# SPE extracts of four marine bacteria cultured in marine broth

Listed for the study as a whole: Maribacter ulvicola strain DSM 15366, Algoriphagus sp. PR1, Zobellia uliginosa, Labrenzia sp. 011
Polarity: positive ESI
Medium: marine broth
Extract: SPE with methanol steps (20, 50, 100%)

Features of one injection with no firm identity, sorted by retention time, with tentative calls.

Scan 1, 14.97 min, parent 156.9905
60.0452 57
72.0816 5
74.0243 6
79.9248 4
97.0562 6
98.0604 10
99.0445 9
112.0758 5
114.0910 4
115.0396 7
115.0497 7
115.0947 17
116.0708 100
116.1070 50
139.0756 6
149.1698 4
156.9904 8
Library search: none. No confident formula.

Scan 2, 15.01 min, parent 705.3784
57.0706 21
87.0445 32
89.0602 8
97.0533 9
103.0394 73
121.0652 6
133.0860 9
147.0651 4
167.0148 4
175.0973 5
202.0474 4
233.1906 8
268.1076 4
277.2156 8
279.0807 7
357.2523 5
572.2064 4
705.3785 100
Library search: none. No confident formula. Fragments with one fitting formula: 133.0860 C6H13O3+, 121.0652 C8H9O+, 103.0394 C4H7O3+, 89.0602 C4H9O2+, 87.0445 C4H7O2+, 57.0706 C4H9+.

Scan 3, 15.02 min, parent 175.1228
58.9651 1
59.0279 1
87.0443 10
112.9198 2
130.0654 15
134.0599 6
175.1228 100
The ion is C11H15N2+.

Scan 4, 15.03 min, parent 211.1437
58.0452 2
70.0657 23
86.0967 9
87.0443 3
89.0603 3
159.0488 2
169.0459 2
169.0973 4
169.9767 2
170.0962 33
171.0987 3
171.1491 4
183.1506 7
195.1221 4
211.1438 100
The ion is C11H19N2O2+.

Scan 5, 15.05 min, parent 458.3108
57.0707 47 C4H9+
87.0445 60 C4H7O2+
89.0602 19
103.0392 86 C4H7O3+
109.0651 8 C7H9O+
121.0650 31 C8H9O+
131.0704 17 C6H11O3+
135.0805 27 C9H11O+
147.0655 8 C6H11O4+
149.0959 15 C10H13O+
165.0908 26 C10H13O2+
177.0909 17 C11H13O2+
179.1067 14 C11H15O2+
197.1170 59 C11H17O3+
209.1166 13 C12H17O3+
233.1901 7 C16H25O+
265.1432 23
277.2164 8 C18H29O2+
283.1545 19 C15H23O5+
329.1590 100 C16H25O7+
330.1626 9
458.3092 17 C24H44NO7+ precursor
Likely formula C24H40O7 ([M+NH4]+, ion C24H44NO7+).
Structure candidates for C24H40O7 [M+NH4]+, most likely first: 12% CC(C)(C)CC(C)(C)c1ccc(OCCOCCOCCOCCOCC(=O)O)cc1 (in silico); 10% CCCCCC(C)(C)c1ccc(OCCOCCOCCOCCOCC(=O)O)cc1; 78% none of these

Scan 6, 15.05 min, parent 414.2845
57.0707 49 C4H9+
71.0455 6
87.0445 100 C4H7O2+
89.0600 3
103.0392 46 C4H7O3+
121.0650 21 C8H9O+
133.0648 19 C9H9O+
135.0805 25 C9H11O+
149.0958 8 C10H13O+
153.0909 23 C9H13O2+
159.0805 9 C11H11O+
161.0957 11 C11H13O+
165.0905 24 C10H13O2+
177.0914 9 C11H13O2+
179.1068 15 C11H15O2+
183.1017 8 C10H15O3+
221.1169 58 C13H17O3+
239.1274 28 C13H19O4+
285.1328 100 C14H21O6+
286.1355 9
414.2826 10 C22H40NO6+ precursor
Likely formula C22H36O6 ([M+NH4]+, ion C22H40NO6+).
Structure candidates for C22H36O6 [M+NH4]+, most likely first: 11% CC(C)(C)CC(C)(C)c1ccc(OCCOCCOCCOCC(=O)O)cc1 (in silico); 8% 2-[2-[2-[2-(4-octylphenoxy)ethoxy]ethoxy]ethoxy]acetic acid, CCCCCCCCc1ccc(OCCOCCOCCOCC(=O)O)cc1; 5% CCCCCC(C)(C)c1ccc(OCCOCCOCCOCC(=O)O)cc1; 76% none of these

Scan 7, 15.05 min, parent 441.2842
57.0707 61 C4H9+
70.8887 14
87.0445 85 C4H7O2+
89.0602 31
103.0392 100 C4H7O3+
109.0653 13 C7H9O+
121.0649 61 C8H9O+
131.0704 24 C6H11O3+
133.0653 13 C9H9O+
135.0805 49 C9H11O+
147.0656 12 C6H11O4+
147.0803 6 C10H11O+
149.0959 23 C10H13O+
165.0905 29 C10H13O2+
177.0907 32 C11H13O2+
179.1064 16 C11H15O2+
197.1169 72 C11H17O3+
209.1168 18 C12H17O3+
233.1901 11 C16H25O+
265.1441 27 C15H21O4+
283.1551 21 C15H23O5+
329.1580 34 C16H25O7+
Tentatively CCCCCCCCc1ccc(OCCOCCOCCOCCOCC(=O)O)cc1 or a related isomer (C24H40O7, [M+H]+).
Structure candidates for C24H40O7 [M+H]+, most likely first: 29% CCCCCCCCc1ccc(OCCOCCOCCOCCOCC(=O)O)cc1; 4% CCCCCC(C)(C)c1ccc(OCCOCCOCCOCCOCC(=O)O)cc1; 3% CC(C)(C)CC(C)(C)c1ccc(OCCOCCOCCOCCOCC(=O)O)cc1 (in silico); 64% none of these

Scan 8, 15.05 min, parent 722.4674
57.0707 28 C4H9+
59.0498 4 C3H7O+
87.0446 38 C4H7O2+
89.0602 21 C4H9O2+
103.0393 100 C4H7O3+
121.0650 11 C8H9O+
131.0702 14 C6H11O3+
133.0859 17 C6H13O3+
147.0654 5 C6H11O4+
147.0805 4 C10H11O+
165.0907 4 C10H13O2+
175.0961 9 C8H15O4+
209.1173 3
233.1895 17 C16H25O+
277.2163 26 C18H29O2+
321.2432 4
722.4631 12 C36H68NO13+ precursor
Tentatively CC(C)(C)CC(C)(C)c1ccc(OCCOCCOCCOCCOCCOCCOCCOCCOCCOCCOCC(=O)O)cc1 or a related isomer (C36H64O13, [M+NH4]+).
Structure candidates for C36H64O13 [M+NH4]+, most likely first: 45% CC(C)(C)CC(C)(C)c1ccc(OCCOCCOCCOCCOCCOCCOCCOCCOCCOCCOCC(=O)O)cc1; 27% CCCCCCCCc1ccc(OCCOCCOCCOCCOCCOCCOCCOCCOCCOCCOCC(=O)O)cc1; 28% none of these

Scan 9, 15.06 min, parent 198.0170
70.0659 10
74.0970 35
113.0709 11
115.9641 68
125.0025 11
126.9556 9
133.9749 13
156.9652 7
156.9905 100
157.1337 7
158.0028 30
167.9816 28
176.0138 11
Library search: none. No confident formula.

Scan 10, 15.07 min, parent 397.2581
57.0707 41 C4H9+
72.9206 5
87.0445 100 C4H7O2+
97.0612 6
103.0393 48 C4H7O3+
121.0653 24 C8H9O+
128.0683 5
133.0645 10 C9H9O+
135.0805 33 C9H11O+
153.0909 12 C9H13O2+
158.1093 5
165.0910 11 C10H13O2+
221.1175 30 C13H17O3+
239.1284 7 C13H19O4+
285.1331 10 C14H21O6+
Likely formula C22H36O6 ([M+H]+, ion C22H37O6+). Likely class: Benzene and substituted derivatives.
Structure candidates for C22H36O6 [M+H]+, most likely first: 10% CC(C)(C)CC(C)(C)c1ccc(OCCOCCOCCOCC(=O)O)cc1 (in silico); 9% CCCCCC(C)(C)c1ccc(OCCOCCOCCOCC(=O)O)cc1; 7% 2-[2-[2-[2-(4-octylphenoxy)ethoxy]ethoxy]ethoxy]acetic acid, CCCCCCCCc1ccc(OCCOCCOCCOCC(=O)O)cc1; 74% none of these

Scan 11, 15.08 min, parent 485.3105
57.0707 25 C4H9+
87.0448 38 C4H7O2+
103.0392 100 C4H7O3+
108.1257 16
131.0705 15 C6H11O3+
135.0803 21 C9H11O+
145.1119 17
154.8980 19
179.1066 26 C11H15O2+
414.0543 18
Ion formula probably C26H45O8+.
Structure candidates for C26H44O8 [M+H]+, most likely first: 20% CCCCCC(C)(C)c1ccc(OCCOCCOCCOCCOCCOCC(=O)O)cc1; 4% CC(C)(C)CC(C)(C)c1ccc(OCCOCCOCCOCCOCCOCC(=O)O)cc1; 76% none of these

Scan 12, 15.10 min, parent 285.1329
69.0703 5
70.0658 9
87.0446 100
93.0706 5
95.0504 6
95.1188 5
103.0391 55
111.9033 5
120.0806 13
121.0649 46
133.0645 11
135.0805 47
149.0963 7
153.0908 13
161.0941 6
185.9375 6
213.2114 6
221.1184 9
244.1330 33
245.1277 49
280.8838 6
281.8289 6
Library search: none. No confident formula. Losses from the precursor: C5H8O4 to 153.0908. Fragments with one fitting formula: 149.0963 C10H13O+, 135.0805 C9H11O+, 121.0649 C8H9O+, 120.0806 C8H10N+, 103.0391 C4H7O3+, 93.0706 C7H9+, 87.0446 C4H7O2+, 70.0658 C4H8N+, 69.0703 C5H9+.

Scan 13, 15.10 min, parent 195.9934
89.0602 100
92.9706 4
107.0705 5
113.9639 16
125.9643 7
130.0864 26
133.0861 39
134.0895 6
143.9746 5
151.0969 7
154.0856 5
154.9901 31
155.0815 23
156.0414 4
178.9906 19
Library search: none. No confident formula.

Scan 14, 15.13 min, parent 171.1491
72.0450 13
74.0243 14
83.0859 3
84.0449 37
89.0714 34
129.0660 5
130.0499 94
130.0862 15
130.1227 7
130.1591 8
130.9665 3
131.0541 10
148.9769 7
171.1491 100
Ion formula probably C9H19N2O+.

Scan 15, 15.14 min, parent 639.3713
108.1329 4
164.8423 5
295.1089 4
313.2762 7
347.3759 4
581.3625 21 C30H54NaO9+ (loss of C2H2O2)
639.3697 100 C32H56NaO11+ precursor
Likely formula C32H56O11 ([M+Na]+, ion C32H56NaO11+). A better scan would help confirm this.
Structure candidates for C32H56O11 [M+Na]+, most likely first: 34% CCCCCCCCc1ccccc1OCCOCCOCCOCCOCCOCCOCCOCCOCC(=O)O; 66% none of these
